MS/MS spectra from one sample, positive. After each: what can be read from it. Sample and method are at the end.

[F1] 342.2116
87.047 [12%]
96.042 [6%]
103.039 [34%] <C4H7O3+>
107.049 [7%] <C7H7O+>
121.064 [6%]
131.070 [87%] <C6H11O3+>
132.075 [9%]
133.087 [18%]
157.048 [6%]
167.080 [6%]
175.096 [18%] <C8H15O4+>
177.111 [24%]
183.151 [6%]
185.168 [13%]
195.095 [7%]
198.110 [14%]
221.133 [6%]
236.135 [7%]
237.109 [6%]
245.091 [8%]
249.154 [8%]
252.082 [6%]
294.185 [7%]
307.138 [6%]
322.189 [6%]
325.185 [100%] <C14H29O8+>
326.193 [29%]
327.191 [14%]
-> [M+NH4]+ of C14H28O8; best candidate, uncertain: CCOC(=O)COCCOCCOCCOCCOCCO. Likely class: Carboxylic acids and derivatives. This scan alone may not settle the call. Retention time: 3.0 min.
Structure candidates for C14H28O8 [M+NH4]+, most likely first: CCOC(=O)COCCOCCOCCOCCOCCO (0.58); other (0.42)

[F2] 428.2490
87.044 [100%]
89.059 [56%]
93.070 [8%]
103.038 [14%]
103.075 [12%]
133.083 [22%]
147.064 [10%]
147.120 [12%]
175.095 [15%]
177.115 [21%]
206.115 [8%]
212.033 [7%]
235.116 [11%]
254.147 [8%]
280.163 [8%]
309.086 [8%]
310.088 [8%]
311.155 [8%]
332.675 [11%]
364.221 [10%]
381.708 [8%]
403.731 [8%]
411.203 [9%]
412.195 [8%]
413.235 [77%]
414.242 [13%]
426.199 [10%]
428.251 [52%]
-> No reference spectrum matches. No formula scored well. Fragments with one fitting formula: 103.038 C4H7O3+, 93.070 C7H9+, 89.059 C4H9O2+, 87.044 C4H7O2+. Commonly read as 89.059 (polyethylene glycol unit), though other structures fit. Retention time: 3.1 min.

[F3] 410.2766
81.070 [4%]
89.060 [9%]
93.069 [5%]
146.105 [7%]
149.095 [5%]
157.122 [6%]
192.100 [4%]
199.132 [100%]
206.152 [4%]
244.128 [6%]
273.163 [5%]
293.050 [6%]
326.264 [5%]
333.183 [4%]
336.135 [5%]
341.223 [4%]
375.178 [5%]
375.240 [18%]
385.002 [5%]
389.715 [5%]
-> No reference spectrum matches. Ranked ion formulas (unconfirmed): C19H40NO8+, score 0.10. Precursor loses H2O + NH3 to 375.240. Fragments with one fitting formula: 89.060 C4H9O2+. Retention time: 4.0 min.

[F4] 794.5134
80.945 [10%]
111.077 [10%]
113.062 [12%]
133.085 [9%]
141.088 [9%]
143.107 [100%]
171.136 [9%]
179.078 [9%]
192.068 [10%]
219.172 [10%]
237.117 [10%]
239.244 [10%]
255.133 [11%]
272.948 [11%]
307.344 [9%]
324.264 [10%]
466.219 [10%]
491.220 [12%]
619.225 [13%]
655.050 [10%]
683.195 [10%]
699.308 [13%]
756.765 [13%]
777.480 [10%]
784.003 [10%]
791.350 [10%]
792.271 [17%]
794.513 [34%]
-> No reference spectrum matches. No formula scored well. Fragments with one fitting formula: 143.107 C8H15O2+. Retention time: 4.6 min.

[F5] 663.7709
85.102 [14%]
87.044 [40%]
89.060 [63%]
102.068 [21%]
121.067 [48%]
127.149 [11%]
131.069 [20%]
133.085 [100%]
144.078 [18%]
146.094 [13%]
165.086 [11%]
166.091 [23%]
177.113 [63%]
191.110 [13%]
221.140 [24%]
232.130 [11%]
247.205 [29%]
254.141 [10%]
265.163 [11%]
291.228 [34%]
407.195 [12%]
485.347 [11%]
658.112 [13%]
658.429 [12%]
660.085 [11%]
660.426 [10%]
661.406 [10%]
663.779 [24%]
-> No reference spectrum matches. No formula scored well. Fragments with one fitting formula: 127.149 C9H19+, 89.060 C4H9O2+, 87.044 C4H7O2+, 85.102 C6H13+. Commonly read as 89.060 (polyethylene glycol unit), though other structures fit. Retention time: 6.2 min.

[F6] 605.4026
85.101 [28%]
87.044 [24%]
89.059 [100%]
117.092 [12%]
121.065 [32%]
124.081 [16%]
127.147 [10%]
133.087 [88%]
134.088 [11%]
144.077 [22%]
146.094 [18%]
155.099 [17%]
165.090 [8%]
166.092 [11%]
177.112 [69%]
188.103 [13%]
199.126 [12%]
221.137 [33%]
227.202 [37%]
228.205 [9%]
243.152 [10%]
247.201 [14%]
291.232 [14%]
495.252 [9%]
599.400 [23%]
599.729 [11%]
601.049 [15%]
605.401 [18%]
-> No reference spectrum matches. No formula scored well. Fragments with one fitting formula: 89.059 C4H9O2+, 87.044 C4H7O2+, 85.101 C6H13+. Commonly read as 89.059 (polyethylene glycol unit), though other structures fit. Retention time: 6.2 min.

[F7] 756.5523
81.070 [5%] <C6H9+>
89.060 [10%] <C4H9O2+>
121.103 [8%]
133.084 [18%]
177.114 [6%]
183.142 [8%]
199.132 [13%] <C11H19O3+>
225.185 [6%] <C14H25O2+>
227.201 [26%] <C14H27O2+>
255.233 [7%] <C16H31O2+>
289.251 [7%] <C20H33O+>
307.264 [35%] <C20H35O2+>
308.267 [12%]
309.282 [12%]
325.275 [96%] <C20H37O3+>
326.282 [15%]
513.316 [7%]
514.319 [6%]
573.338 [5%]
633.369 [11%]
634.361 [5%]
693.390 [6%]
694.388 [6%]
721.499 [5%]
739.518 [7%] <C38H75O13+>
753.402 [72%]
754.405 [20%]
756.548 [100%] <C38H78NO13+ (precursor)>
-> Likely formula C38H74O13 ([M+NH4]+, ion C38H78NO13+). Retention time: 6.7 min.
Structure candidates for C38H74O13 [M+NH4]+, most likely first: CCCCCCC(O)CC=CCCCCCCCC(=O)OCCOCCOCCOCCOCCOCCOCCOCCOCCOCCO (in silico) (0.17); other (0.83)

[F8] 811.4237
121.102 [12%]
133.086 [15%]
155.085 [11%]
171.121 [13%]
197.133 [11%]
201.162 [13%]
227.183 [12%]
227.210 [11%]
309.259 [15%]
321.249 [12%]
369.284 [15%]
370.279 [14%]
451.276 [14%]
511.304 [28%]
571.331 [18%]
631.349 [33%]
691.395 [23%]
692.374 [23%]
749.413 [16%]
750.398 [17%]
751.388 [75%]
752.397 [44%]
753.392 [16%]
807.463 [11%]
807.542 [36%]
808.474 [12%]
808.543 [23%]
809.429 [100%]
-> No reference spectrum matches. No formula scored well. Fragments with one fitting formula: 155.085 C12H11+, 121.102 C9H13+. Retention time: 6.7 min.

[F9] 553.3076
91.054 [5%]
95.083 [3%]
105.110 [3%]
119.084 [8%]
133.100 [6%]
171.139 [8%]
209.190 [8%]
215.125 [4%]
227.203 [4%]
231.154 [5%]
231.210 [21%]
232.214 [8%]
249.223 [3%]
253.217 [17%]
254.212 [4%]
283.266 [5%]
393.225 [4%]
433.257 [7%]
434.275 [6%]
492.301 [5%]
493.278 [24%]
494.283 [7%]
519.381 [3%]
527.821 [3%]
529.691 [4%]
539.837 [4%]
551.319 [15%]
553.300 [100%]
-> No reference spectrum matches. No formula scored well. Fragments with one fitting formula: 91.054 C7H7+. Commonly read as 91.054 (benzyl or tropylium), though other structures fit. Retention time: 6.7 min.

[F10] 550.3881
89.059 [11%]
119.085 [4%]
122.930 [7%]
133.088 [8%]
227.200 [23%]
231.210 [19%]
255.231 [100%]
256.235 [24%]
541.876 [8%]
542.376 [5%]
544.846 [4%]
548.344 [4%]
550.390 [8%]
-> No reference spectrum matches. Ranked ion formulas (unconfirmed): C35H52NO4+, score 0.24. Fragments with one fitting formula: 89.059 C4H9O2+. Retention time: 6.8 min.

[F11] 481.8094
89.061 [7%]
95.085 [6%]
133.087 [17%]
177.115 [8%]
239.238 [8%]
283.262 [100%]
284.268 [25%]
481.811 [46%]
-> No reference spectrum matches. No formula scored well. Fragments with one fitting formula: 95.085 C7H11+. Retention time: 7.5 min.

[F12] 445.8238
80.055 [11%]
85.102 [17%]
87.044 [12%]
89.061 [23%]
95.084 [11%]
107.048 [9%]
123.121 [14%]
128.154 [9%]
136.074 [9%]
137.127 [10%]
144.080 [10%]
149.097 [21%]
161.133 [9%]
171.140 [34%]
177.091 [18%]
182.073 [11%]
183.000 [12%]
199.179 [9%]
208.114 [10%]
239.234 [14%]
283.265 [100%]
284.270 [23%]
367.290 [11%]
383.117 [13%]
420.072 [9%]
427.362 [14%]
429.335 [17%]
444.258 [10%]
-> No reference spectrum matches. No formula scored well. Fragments with one fitting formula: 161.133 C12H17+, 149.097 C10H13O+, 87.044 C4H7O2+, 85.102 C6H13+. Retention time: 7.5 min.

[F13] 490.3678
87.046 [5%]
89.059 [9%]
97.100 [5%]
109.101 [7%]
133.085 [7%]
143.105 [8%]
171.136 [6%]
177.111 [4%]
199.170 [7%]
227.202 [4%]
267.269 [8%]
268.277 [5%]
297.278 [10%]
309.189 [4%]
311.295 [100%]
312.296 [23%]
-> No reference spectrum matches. Ranked ion formulas (unconfirmed): C33H48NO2+, score 0.58. Assuming C33H48NO2+: fragment formulas: 311.295 C20H39O2+, 297.278 C19H37O2+, 267.269 C18H35O+, 199.170 C12H23O2+, 109.101 C8H13+, 97.100 C7H13+. Retention time: 8.0 min.

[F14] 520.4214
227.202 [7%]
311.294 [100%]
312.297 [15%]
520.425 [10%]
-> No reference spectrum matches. Ranked ion formulas (unconfirmed): C28H58NO7+, score 0.39. Retention time: 8.7 min.

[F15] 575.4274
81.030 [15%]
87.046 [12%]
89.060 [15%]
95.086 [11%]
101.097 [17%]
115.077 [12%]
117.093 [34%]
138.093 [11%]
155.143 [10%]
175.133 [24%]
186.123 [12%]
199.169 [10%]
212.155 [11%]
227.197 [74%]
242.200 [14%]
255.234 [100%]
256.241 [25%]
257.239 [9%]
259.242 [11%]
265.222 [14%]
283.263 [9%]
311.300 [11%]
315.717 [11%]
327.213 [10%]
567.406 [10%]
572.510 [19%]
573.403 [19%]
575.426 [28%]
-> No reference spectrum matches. No formula scored well. Fragments with one fitting formula: 101.097 C6H13O+, 95.086 C7H11+, 89.060 C4H9O2+. Commonly read as 89.060 (polyethylene glycol unit), though other structures fit. Retention time: 9.1 min.

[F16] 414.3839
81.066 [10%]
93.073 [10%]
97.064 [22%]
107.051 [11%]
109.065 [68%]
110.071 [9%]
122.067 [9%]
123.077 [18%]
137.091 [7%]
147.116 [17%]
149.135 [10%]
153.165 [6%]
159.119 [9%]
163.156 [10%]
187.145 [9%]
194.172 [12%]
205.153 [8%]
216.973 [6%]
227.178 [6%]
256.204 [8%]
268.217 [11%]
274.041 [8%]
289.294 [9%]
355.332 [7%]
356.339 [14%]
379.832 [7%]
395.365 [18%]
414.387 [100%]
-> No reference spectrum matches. No formula scored well. Fragments with one fitting formula: 163.156 C6H19N4O+, 153.165 C11H21+, 147.116 C11H15+, 109.065 C7H9O+. Retention time: 10.0 min.

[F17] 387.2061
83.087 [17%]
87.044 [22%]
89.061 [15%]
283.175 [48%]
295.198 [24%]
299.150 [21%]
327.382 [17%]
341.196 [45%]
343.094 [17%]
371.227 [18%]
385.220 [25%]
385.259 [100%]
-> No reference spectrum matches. No formula scored well. Fragments with one fitting formula: 87.044 C4H7O2+, 83.087 C6H11+. Retention time: 10.5 min.

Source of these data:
Organism or sample type: Homo sapiens
MS platform: maXis impact HD
Preparation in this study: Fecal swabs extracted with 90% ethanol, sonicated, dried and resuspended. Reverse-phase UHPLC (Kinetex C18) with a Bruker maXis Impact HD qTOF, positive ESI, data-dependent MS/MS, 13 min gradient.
Material: stool (fecal swab)
Extract: 90% ethanol-water
Method: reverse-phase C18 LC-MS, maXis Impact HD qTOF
Dataset: American Gut Phase 1 - Metabolomics
Keywords: human, stool, fecal, metabolome
MassIVE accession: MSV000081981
